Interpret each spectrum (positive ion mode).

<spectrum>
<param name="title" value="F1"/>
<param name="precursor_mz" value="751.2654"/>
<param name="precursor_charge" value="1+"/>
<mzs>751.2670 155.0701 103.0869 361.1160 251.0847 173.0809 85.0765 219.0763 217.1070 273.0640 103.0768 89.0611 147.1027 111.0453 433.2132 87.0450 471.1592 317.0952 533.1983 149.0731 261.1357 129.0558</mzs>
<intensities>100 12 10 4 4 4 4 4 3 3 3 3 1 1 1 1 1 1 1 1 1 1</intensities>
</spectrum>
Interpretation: Low-mass fragments fit 147.1027 C7H15O3+, 129.0558 C6H9O3+, 111.0453 C6H7O2+, 103.0869 C4H11N2O+, 87.0450 C4H7O2+, 85.0765 C4H9N2+. Retention time: 4.8 min.

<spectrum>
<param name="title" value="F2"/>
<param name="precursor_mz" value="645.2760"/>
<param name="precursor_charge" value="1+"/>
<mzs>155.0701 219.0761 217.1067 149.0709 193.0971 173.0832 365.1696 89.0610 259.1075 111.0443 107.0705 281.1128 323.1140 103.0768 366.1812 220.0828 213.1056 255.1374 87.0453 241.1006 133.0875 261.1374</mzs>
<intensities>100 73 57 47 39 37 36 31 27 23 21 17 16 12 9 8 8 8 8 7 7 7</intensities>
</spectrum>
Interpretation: Low-mass fragments fit 107.0705 C4H11O3+. Retention time: 4.8 min.

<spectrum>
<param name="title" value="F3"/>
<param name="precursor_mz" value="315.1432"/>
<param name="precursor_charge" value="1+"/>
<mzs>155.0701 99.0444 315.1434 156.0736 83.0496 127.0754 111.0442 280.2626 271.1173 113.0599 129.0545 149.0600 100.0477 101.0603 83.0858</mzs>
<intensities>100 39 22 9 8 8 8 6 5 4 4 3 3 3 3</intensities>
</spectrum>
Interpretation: Ranked ion formulas (unconfirmed): C15H23O7+ (84% of fragment height). If right, neutral C15H22O7, [M+H]+. Under C15H23O7+: assigned ions: 271.1173 C13H19O6+, 127.0754 C7H11O2+, 111.0442 C6H7O2+, 99.0444 C5H7O2+, 83.0496 C5H7O+. Retention time: 4.8 min.

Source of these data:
Source: Homo sapiens
Acquired on: Q Exactive
Preparation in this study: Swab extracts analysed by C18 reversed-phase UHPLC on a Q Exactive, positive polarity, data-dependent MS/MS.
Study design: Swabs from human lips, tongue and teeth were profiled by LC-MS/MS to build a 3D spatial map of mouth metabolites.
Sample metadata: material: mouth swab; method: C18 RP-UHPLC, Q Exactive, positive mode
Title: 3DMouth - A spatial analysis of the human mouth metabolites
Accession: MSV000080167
